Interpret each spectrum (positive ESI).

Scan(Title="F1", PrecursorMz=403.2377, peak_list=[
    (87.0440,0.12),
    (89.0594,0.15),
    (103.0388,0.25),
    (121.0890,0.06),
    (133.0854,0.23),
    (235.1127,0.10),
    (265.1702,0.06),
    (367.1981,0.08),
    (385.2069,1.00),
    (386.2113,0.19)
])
Reads as magnesium adduct ion (MgC14H36N4O6Na+). A better scan would help confirm this. tR 164 s.

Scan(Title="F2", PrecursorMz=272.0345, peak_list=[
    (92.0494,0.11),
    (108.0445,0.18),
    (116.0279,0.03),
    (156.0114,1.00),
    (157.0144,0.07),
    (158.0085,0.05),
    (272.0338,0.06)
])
[M+H]+ of C9H10N4O2S2; best candidate, uncertain: sulfamethizole, Cc1nnc(NS(=O)(=O)c2ccc(N)cc2)s1. What was isolated is the M+1 isotope of that ion. tR 164 s.

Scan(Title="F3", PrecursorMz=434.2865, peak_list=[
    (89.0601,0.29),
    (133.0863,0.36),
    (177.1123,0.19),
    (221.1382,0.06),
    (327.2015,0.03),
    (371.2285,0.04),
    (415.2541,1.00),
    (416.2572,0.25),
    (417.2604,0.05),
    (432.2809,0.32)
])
Low-mass fragments fit 133.0863 C6H13O3+, 89.0601 C4H9O2+. tR 166 s.

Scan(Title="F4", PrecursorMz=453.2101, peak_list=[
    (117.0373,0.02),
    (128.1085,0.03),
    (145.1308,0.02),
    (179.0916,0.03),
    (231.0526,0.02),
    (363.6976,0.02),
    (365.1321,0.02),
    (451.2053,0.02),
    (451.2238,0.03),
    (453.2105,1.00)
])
Ion formula probably C24H31F2O6+. A better scan would help confirm this. tR 166 s.

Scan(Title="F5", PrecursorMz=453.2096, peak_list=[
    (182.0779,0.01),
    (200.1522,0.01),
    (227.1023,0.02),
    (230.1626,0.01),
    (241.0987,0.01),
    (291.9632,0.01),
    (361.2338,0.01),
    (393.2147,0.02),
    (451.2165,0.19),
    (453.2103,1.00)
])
Ion formula probably C24H31F2O6+. A better scan would help confirm this. tR 167 s.

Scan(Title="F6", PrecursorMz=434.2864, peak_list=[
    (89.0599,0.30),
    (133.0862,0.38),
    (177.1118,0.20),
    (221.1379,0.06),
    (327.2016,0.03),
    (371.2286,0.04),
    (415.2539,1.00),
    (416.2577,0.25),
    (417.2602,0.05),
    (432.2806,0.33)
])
Low-mass fragments fit 133.0862 C6H13O3+, 89.0599 C4H9O2+. tR 168 s.

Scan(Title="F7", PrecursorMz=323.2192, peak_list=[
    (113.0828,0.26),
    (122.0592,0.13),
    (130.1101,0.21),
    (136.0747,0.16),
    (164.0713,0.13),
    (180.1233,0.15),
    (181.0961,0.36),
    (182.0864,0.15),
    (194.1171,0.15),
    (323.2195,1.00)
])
Not annotated. tR 169 s.

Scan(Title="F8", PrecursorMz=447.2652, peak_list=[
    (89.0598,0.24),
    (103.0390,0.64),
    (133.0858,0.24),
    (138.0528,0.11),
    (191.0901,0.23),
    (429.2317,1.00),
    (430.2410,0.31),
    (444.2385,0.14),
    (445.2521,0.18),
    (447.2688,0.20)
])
Low-mass fragments fit 103.0390 C4H7O3+, 89.0598 C4H9O2+. tR 170 s.

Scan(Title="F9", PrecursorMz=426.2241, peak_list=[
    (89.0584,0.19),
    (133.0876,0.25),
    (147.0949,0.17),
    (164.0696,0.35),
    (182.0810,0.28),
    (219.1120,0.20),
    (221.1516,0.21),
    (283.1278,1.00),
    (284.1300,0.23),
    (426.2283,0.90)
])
No annotation. tR 170 s.

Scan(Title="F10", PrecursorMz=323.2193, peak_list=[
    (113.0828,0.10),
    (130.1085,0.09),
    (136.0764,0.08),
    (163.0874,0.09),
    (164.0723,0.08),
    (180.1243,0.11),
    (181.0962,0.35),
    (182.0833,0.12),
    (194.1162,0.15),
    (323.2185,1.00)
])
Unassigned. tR 171 s.

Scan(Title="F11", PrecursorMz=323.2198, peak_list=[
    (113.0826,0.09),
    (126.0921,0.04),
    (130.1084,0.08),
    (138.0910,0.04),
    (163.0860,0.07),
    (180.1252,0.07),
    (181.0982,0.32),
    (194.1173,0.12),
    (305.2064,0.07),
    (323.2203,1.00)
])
No annotation. tR 172 s.

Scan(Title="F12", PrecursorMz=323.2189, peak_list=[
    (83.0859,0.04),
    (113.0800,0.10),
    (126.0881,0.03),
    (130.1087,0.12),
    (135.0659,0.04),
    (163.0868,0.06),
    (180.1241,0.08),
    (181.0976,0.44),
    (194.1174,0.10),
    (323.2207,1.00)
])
Low-mass fragments fit 83.0859 C6H11+. tR 173 s.

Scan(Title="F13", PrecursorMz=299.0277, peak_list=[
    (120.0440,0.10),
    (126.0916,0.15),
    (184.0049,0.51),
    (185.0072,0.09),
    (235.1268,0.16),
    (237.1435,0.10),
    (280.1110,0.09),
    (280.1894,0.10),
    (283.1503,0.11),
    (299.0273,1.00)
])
Ion formula probably C10H11N4O3S2+. A better scan would help confirm this. tR 174 s.

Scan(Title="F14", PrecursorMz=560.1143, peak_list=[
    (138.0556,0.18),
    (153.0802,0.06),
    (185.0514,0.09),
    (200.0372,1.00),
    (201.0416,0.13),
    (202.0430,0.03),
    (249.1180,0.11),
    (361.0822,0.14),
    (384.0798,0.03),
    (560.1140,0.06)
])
Ion C22H24F2N3O10S+, likely [M+H]+ of C22H23F2N3O10S; structure open. tR 174 s.
Structure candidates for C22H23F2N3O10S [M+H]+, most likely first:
COc1ccnc(CS(=O)c2nc3ccc(OC(F)F)cc3n2C2OC(C(=O)O)C(O)C(O)C2O)c1OC (in silico): 0.17
none of these: 0.83

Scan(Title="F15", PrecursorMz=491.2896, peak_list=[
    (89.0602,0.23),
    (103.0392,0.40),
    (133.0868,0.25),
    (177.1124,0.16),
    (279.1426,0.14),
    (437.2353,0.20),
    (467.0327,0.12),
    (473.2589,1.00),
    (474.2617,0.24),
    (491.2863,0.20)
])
Low-mass fragments fit 133.0868 C6H13O3+, 103.0392 C4H7O3+, 89.0602 C4H9O2+. tR 175 s.

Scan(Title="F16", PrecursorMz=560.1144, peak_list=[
    (138.0555,0.42),
    (153.0767,0.12,"C5H13O5+"),
    (168.0685,0.13),
    (185.0514,0.25),
    (200.0395,1.00),
    (201.0408,0.17),
    (361.0857,0.19),
    (384.0829,0.09,"C16H16F2N3O4S+"),
    (543.2980,0.10),
    (560.1078,0.09)
])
Ion C22H24F2N3O10S+, likely [M+H]+ of C22H23F2N3O10S; structure open. A better scan would help confirm this. tR 175 s.
Structure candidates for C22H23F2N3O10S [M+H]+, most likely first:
COc1ccnc(CS(=O)c2nc3ccc(OC(F)F)cc3n2C2OC(C(=O)O)C(O)C(O)C2O)c1OC (in silico): 0.11
none of these: 0.89

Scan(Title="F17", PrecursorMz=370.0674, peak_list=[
    (89.0615,0.05),
    (108.0449,0.09),
    (110.0581,0.14),
    (126.0555,0.10),
    (127.0583,0.05,"C7H11S+"),
    (138.0552,0.20,"C7H8NO2+"),
    (170.0284,0.16,"C4H9FNO3S+"),
    (201.0431,0.07),
    (337.0870,0.06,"C15H13F2N3O4+•"),
    (370.0672,1.00,"C15H14F2N3O4S+ (precursor)")
])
Ion formula probably C15H14F2N3O4S+. tR 176 s.

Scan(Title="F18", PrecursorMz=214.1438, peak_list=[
    (83.0859,0.17,"C6H11+"),
    (125.9851,0.02),
    (126.0911,0.96,"C7H12NO+ (C4H8O2 lost)"),
    (127.0981,0.06),
    (150.1259,0.03),
    (178.1204,0.02),
    (196.1341,0.12,"C11H18NO2+ (H2O lost)"),
    (214.1436,1.00,"C11H20NO3+ (precursor)")
])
Ion C11H20NO3+, likely [M+H]+ of C11H19NO3; structure open. A better scan would help confirm this. tR 177 s.

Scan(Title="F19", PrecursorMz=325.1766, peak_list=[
    (122.0619,0.03),
    (124.0774,0.04),
    (126.0923,0.12,"C7H12NO+"),
    (136.0764,0.34,"C8H10NO+"),
    (137.0813,0.03),
    (164.0708,0.75,"C9H10NO2+"),
    (165.0748,0.10),
    (168.0650,0.03),
    (182.0815,1.00,"C9H12NO3+"),
    (183.0828,0.12)
])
Ion formula probably C16H25N2O5+. Another ion of the same compound would help confirm this. tR 177 s.

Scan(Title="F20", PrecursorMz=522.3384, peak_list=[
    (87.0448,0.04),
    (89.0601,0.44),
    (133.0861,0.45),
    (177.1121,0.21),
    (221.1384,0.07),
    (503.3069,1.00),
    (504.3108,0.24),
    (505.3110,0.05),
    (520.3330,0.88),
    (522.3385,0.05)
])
Low-mass fragments fit 133.0861 C6H13O3+, 89.0601 C4H9O2+. tR 177 s.

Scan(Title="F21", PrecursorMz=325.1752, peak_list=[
    (83.0857,0.07,"C6H11+"),
    (124.0769,0.07),
    (126.0910,0.07,"C7H12NO+"),
    (136.0763,0.23,"C8H10NO+"),
    (137.0824,0.06),
    (164.0706,0.86,"C9H10NO2+"),
    (165.0727,0.11),
    (182.0805,1.00,"C9H12NO3+"),
    (183.0843,0.09),
    (184.0907,0.03)
])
Ion formula probably C16H25N2O5+. Another ion of the same compound would help confirm this. tR 178 s.

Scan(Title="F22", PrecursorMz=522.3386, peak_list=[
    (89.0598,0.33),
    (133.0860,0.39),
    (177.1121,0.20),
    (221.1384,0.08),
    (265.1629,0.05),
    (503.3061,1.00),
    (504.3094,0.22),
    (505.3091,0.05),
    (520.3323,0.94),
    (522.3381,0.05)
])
Ion formula probably C22H50NO12+. What was isolated is the M+2 isotope of that ion. tR 179 s.

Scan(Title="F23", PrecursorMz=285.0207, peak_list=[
    (92.0501,0.15,"C6H6N+ (piece *c1ccc(N)cc1)"),
    (93.0520,0.02),
    (97.1032,0.03),
    (108.0439,0.22,"C6H6NO+"),
    (156.0115,1.00,"C6H6NO2S+ (piece *S(=O)(=O)c1ccc(N)cc1)"),
    (157.0146,0.10),
    (285.0213,0.54,"C10H10ClN4O2S+ (precursor)")
])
Likely Sulfachloropyridazine, Nc1ccc(S(=O)(=O)Nc2ccc(Cl)nn2)cc1 (C10H9ClN4O2S, [M+H]+). Likely class: Benzene and substituted derivatives. tR 179 s.
Structure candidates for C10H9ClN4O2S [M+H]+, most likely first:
Sulfachloropyridazine, Nc1ccc(S(=O)(=O)Nc2ccc(Cl)nn2)cc1: 0.89
Sulfaclozine, Nc1ccc(S(=O)(=O)Nc2cncc(Cl)n2)cc1: 0.04
none of these: 0.07

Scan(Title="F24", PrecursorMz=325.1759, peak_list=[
    (89.0594,0.03),
    (124.0768,0.09,"C7H10NO+"),
    (126.0934,0.06),
    (136.0763,0.23,"C8H10NO+"),
    (137.0799,0.03),
    (164.0702,0.78,"C9H10NO2+"),
    (165.0735,0.08),
    (182.0811,1.00,"C9H12NO3+"),
    (183.0842,0.16),
    (325.1760,0.04)
])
Ion formula probably C16H25N2O5+. Another ion of the same compound would help confirm this. tR 179 s.

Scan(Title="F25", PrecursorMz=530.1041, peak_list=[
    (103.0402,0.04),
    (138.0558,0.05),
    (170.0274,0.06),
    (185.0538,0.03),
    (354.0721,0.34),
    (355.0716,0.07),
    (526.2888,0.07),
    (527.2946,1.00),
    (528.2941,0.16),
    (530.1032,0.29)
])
Mass differences fit C6H8O6 to 354.0721. Low-mass fragments fit 138.0558 C7H8NO2+. tR 179 s.

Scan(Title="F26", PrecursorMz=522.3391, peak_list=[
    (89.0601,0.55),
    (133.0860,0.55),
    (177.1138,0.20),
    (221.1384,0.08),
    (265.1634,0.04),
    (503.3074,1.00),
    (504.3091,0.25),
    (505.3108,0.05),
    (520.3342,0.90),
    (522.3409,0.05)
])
Low-mass fragments fit 133.0860 C6H13O3+, 89.0601 C4H9O2+. tR 180 s.

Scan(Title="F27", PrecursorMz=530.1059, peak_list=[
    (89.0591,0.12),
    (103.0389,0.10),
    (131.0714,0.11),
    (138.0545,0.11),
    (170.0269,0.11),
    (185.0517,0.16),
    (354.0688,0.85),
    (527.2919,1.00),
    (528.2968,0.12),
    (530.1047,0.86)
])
Low-mass fragments fit 103.0389 C4H7O3+, 89.0591 C4H9O2+. tR 181 s.

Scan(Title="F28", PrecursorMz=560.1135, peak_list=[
    (87.0442,0.05,"C4H7O2+"),
    (89.0601,0.82,"C4H9O2+"),
    (133.0860,0.79,"C6H13O3+"),
    (138.0556,0.07),
    (177.1128,0.36,"C8H17O4+"),
    (185.0518,0.09),
    (200.0376,0.33),
    (221.1376,0.08),
    (547.3326,1.00),
    (560.1165,0.06,"C22H24F2N3O10S+ (precursor)")
])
Ion formula probably C22H24F2N3O10S+. A better scan would help confirm this. tR 182 s.
Structure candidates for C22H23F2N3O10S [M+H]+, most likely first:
COc1ccnc(CS(=O)c2nc3ccc(OC(F)F)cc3n2C2OC(C(=O)O)C(O)C(O)C2O)c1OC (in silico): 0.11
none of these: 0.89

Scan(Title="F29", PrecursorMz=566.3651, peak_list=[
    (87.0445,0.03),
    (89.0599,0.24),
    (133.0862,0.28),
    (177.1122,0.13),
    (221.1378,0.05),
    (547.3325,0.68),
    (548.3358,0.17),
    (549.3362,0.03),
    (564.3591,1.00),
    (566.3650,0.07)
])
Low-mass fragments fit 133.0862 C6H13O3+, 89.0599 C4H9O2+. tR 183 s.

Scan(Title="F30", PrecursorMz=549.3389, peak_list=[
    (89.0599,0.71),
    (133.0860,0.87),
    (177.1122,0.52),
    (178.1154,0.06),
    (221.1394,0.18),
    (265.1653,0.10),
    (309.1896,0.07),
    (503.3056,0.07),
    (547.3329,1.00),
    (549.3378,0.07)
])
Low-mass fragments fit 133.0860 C6H13O3+, 89.0599 C4H9O2+. tR 183 s.

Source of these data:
Organism or sample type: Homo sapiens
Mass spectrometer: maXis impact HD
Study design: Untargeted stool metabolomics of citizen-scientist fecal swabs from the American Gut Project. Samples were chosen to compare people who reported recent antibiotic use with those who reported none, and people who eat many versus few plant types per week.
Extract: 90% ethanol-water
Material: stool (fecal swab)
Method: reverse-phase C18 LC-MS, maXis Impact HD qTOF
Dataset: American Gut Phase 1 - Metabolomics
